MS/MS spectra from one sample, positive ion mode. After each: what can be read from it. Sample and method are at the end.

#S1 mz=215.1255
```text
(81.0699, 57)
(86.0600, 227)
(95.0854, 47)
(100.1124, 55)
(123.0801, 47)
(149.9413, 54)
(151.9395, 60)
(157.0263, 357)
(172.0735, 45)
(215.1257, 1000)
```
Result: Not annotated. Elutes at 230 s.

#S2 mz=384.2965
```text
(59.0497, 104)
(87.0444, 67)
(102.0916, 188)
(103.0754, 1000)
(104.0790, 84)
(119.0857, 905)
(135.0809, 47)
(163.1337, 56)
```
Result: C18H42NO7+; most likely C18H38O7 as [M+NH4]+. No structure assigned. (p = 0.72). Elutes at 231 s.
Peak formulas, by exact mass: 59.0497 C3H7O+ | 87.0444 C4H7O2+ | 103.0754 C5H11O2+ | 119.0857 C9H11+ | 135.0809 C9H11O+ | 163.1337 C8H19O3+

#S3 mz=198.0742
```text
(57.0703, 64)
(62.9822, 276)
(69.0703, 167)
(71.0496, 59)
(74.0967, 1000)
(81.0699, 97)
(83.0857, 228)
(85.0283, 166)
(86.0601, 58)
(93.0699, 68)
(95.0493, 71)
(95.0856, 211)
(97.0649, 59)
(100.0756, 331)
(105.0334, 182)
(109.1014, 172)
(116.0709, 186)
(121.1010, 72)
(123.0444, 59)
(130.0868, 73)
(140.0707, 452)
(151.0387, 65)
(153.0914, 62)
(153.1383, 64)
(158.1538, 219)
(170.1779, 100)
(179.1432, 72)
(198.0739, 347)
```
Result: Small ions: 130.0868 C6H12NO2+, 116.0709 C5H10NO2+, 93.0699 C7H9+, 86.0601 C4H8NO+, 85.0283 C4H5O2+, 81.0699 C6H9+, 74.0967 C4H12N+, 71.0496 C4H7O+, 69.0703 C5H9+, 57.0703 C4H9+. Elutes at 232 s.

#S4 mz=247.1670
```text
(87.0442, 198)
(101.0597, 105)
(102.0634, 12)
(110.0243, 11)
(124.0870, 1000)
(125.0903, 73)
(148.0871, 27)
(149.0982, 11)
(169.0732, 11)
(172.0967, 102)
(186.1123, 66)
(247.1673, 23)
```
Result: Ion formula probably C12H19N6+. This ion alone may not settle the call. (p = 0.71). Elutes at 232 s.
Peak formulas, by exact mass: 124.0870 C6H10N3+ | 247.1673 C12H19N6+ (precursor)

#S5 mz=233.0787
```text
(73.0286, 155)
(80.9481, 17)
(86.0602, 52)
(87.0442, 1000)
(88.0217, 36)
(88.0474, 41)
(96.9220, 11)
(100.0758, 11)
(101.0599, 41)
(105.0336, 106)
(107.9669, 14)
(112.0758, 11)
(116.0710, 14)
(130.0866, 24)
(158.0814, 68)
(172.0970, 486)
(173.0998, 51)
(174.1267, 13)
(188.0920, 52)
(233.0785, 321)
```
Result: [M+Na]+ of C11H14O4; best candidate, uncertain: 2-(2-Hydroxyethoxy)ethyl benzoate, O=C(OCCOCCO)c1ccccc1. This ion alone may not settle the call. (p = 0.65). Elutes at 234 s.
Peak formulas, by exact mass: 73.0286 C3H5O2+ | 87.0442 C4H7O2+ | 101.0599 C5H9O2+ | 105.0336 C7H5O+ | 233.0785 C11H14NaO4+ (precursor)

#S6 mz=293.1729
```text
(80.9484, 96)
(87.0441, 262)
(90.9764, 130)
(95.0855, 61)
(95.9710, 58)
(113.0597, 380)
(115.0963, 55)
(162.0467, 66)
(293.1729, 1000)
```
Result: Small ions: 95.0855 C7H11+, 87.0441 C4H7O2+. Elutes at 234 s.

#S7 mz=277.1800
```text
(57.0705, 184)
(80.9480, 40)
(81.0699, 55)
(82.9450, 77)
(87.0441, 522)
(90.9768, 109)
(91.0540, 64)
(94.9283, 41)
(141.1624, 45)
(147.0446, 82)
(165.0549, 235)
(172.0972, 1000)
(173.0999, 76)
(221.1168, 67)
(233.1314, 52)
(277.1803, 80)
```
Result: Ion formula probably C17H25O3+. This scan alone may not settle the call. Much of the strong signal is not assigned to this ion. Elutes at 236 s.

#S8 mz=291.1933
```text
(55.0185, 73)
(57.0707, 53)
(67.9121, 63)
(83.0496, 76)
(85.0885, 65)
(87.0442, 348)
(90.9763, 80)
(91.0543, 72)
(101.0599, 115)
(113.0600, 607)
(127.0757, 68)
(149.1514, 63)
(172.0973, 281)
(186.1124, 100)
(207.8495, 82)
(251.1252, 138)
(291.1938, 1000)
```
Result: Ion formula probably C18H27O3+. This scan alone may not settle the call. (p = 0.68). Elutes at 237 s.
Peak formulas, by exact mass: 55.0185 C3H3O+ | 57.0707 C4H9+ | 83.0496 C5H7O+ | 87.0442 C4H7O2+ | 91.0543 C7H7+ | 101.0599 C5H9O2+ | 113.0600 C6H9O2+ | 127.0757 C7H11O2+ | 291.1938 C18H27O3+ (precursor)

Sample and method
MS platform: Q Exactive
Method: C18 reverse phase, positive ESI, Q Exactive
Run type: blank
